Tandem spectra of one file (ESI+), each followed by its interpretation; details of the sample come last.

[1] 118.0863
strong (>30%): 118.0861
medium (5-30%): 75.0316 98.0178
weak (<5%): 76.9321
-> Ion formula probably C5H12NO2+. RT = 7.7 min

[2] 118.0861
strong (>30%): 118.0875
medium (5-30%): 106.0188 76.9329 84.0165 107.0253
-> Ion formula probably C5H12NO2+. RT = 7.7 min

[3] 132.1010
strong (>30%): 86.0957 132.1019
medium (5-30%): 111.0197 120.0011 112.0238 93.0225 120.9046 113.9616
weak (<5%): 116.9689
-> Likely formula C6H13NO2 ([M+H]+, ion C6H14NO2+). A better scan would help confirm this. RT = 7.7 min.
Fragment ions: 132.1019 = precursor | 86.0957 = C5H12N+ (CH2O2 lost)
Ranked candidates for C6H13NO2 [M+H]+: Leucine, CC(C)CC(N)C(=O)O (14%) | Isoleucine, CCC(C)C(N)C(=O)O (4%) | none of these (82%)

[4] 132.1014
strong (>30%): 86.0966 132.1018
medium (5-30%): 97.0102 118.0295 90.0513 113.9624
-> Likely formula C6H13NO2 ([M+H]+, ion C6H14NO2+). A better scan would help confirm this. RT = 7.7 min.
Fragment ions: 132.1018 = precursor | 86.0966 = C5H12N+ (CH2O2 lost)
Ranked candidates for C6H13NO2 [M+H]+: Leucine, CC(C)CC(N)C(=O)O (32%) | none of these (68%)

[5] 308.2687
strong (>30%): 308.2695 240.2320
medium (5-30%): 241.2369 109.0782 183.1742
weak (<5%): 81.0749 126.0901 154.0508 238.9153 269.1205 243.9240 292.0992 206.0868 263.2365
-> Ion formula probably C18H34N3O+. RT = 7.7 min.
Fragment ions: 308.2695 = precursor | 240.2320 = C15H30NO+ (C3H4N2 lost) | 183.1742 = C12H23O+ (C6H11N3 lost) | 126.0901 = C7H12NO+ (C11H22N2 lost)
Ranked candidates for C18H33N3O [M+H]+: N-(3-imidazol-1-ylpropyl)dodecanamide, CCCCCCCCCCCC(=O)NCCCn1ccnc1 (38%) | none of these (62%)

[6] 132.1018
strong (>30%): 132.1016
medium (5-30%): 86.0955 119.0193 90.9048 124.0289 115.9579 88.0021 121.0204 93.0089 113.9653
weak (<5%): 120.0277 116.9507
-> Likely formula C6H13NO2 ([M+H]+, ion C6H14NO2+). RT = 7.8 min

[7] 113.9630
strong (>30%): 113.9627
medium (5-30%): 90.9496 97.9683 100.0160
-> Reads as iron adduct ion (FeC2H4NO+). A better scan would help confirm this. RT = 7.8 min

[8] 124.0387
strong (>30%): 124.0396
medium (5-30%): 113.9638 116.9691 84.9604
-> Ion formula probably C6H6NO2+. A better scan would help confirm this. RT = 7.9 min

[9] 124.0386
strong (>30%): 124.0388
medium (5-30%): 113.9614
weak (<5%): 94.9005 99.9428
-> The ion is C6H6NO2+. A better scan would help confirm this. RT = 7.9 min

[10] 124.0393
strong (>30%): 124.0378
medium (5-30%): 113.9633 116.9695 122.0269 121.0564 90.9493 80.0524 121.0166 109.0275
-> The ion is C6H6NO2+. A better scan would help confirm this. RT = 7.9 min

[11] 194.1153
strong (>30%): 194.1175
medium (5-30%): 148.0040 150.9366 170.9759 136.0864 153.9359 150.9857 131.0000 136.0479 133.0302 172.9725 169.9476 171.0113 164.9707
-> Ion formula probably C11H16NO2+. A better scan would help confirm this. RT = 8.1 min

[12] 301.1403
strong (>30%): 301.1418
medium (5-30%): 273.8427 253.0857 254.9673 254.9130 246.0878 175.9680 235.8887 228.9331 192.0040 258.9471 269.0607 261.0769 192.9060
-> Ion formula probably C16H22NaO4+. A better scan would help confirm this. RT = 8.1 min

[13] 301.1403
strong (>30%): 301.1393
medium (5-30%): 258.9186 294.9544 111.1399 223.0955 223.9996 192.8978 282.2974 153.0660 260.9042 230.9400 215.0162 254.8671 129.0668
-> Ion formula probably C16H22NaO4+. A better scan would help confirm this. RT = 8.1 min

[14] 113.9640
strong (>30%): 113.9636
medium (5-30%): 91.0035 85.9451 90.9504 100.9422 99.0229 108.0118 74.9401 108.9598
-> Reads as iron adduct ion (FeC2H4NO+). A better scan would help confirm this. RT = 8.2 min

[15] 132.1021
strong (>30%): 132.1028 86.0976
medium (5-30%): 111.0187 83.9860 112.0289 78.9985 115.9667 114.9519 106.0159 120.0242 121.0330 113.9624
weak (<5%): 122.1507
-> [M+H]+ of C6H13NO2; a weak lead is Leucine, CC(C)CC(N)C(=O)O or something close to it. Class: Carboxylic acids and derivatives. A better scan would help confirm this. RT = 8.3 min.
Fragment ions: 132.1028 = precursor | 86.0976 = C5H12N+ (CH2O2 lost)
Ranked candidates for C6H13NO2 [M+H]+: Leucine, CC(C)CC(N)C(=O)O (58%) | Isoleucine, CCC(C)C(N)C(=O)O (8%) | none of these (34%)

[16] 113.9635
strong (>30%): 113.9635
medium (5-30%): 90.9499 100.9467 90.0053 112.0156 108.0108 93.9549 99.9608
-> Reads as iron adduct ion (FeC2H4NO+). A better scan would help confirm this. RT = 8.3 min

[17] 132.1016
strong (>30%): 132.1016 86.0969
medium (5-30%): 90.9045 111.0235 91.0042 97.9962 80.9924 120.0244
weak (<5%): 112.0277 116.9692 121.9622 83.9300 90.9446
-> Likely formula C6H13NO2 ([M+H]+, ion C6H14NO2+). RT = 8.3 min

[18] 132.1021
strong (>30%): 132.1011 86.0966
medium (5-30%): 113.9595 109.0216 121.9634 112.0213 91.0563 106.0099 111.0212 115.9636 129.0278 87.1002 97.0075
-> The ion is C6H14NO2+. A better scan would help confirm this. RT = 8.3 min

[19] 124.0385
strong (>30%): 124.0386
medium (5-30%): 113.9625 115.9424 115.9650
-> Ion formula probably C6H6NO2+. RT = 8.4 min

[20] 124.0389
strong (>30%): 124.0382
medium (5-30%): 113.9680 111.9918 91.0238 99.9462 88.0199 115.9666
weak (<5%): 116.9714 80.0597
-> Ion formula probably C6H6NO2+. A better scan would help confirm this. RT = 8.4 min

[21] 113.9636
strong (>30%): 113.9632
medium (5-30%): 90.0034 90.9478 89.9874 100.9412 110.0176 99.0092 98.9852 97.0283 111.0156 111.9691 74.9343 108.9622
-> Reads as iron adduct ion (FeC2H4NO+). RT = 8.5 min

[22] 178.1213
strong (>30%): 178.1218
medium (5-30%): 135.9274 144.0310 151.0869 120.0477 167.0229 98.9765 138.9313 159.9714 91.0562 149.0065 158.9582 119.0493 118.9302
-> The ion is C11H16NO+. A better scan would help confirm this. RT = 8.5 min

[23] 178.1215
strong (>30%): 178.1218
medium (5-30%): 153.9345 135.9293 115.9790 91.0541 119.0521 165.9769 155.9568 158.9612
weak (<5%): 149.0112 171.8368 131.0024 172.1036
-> The ion is C11H16NO+. A better scan would help confirm this. RT = 8.6 min

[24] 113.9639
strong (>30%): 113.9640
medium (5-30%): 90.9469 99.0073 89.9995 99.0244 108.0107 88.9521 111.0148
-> Reads as iron adduct ion (FeC2H4NO+). A better scan would help confirm this. RT = 8.6 min

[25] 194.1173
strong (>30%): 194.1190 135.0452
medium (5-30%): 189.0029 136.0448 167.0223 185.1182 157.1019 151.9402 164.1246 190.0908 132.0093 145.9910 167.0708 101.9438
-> The ion is C11H16NO2+. A better scan would help confirm this. RT = 8.7 min

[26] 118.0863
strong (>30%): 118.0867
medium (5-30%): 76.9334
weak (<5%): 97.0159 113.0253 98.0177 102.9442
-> Ion formula probably C5H12NO2+. RT = 8.8 min

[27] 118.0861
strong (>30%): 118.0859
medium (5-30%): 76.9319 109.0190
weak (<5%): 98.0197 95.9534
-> Ion formula probably C5H12NO2+. RT = 8.8 min

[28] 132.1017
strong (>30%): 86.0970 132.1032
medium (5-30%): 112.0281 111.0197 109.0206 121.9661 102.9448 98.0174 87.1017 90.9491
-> Likely formula C6H13NO2 ([M+H]+, ion C6H14NO2+). A better scan would help confirm this. RT = 8.8 min.
Fragment ions: 132.1032 = precursor | 86.0970 = C5H12N+ (CH2O2 lost)
Ranked candidates for C6H13NO2 [M+H]+: Leucine, CC(C)CC(N)C(=O)O (41%) | Isoleucine, CCC(C)C(N)C(=O)O (8%) | none of these (51%)

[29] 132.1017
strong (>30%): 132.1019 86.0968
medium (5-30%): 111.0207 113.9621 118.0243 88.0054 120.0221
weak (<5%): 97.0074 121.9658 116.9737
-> Likely formula C6H13NO2 ([M+H]+, ion C6H14NO2+). A better scan would help confirm this. RT = 8.8 min.
Fragment ions: 132.1019 = precursor | 86.0968 = C5H12N+ (CH2O2 lost)
Ranked candidates for C6H13NO2 [M+H]+: Leucine, CC(C)CC(N)C(=O)O (16%) | Isoleucine, CCC(C)C(N)C(=O)O (3%) | none of these (81%)

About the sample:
Mass spectrometer: maXis
Run type: blank
Project: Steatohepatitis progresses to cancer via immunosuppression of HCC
Keywords: HCC, NAFLD, NASH
Accession: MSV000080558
